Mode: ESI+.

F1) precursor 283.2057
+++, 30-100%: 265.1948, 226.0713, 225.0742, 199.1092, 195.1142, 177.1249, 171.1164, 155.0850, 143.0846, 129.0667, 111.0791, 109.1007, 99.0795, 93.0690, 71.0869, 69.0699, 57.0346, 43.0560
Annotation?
Tentative composition C20H27O+.

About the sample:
Species: Homo sapiens
Mass spectrometer: 6545 Q-TOF LC/MS
Dataset: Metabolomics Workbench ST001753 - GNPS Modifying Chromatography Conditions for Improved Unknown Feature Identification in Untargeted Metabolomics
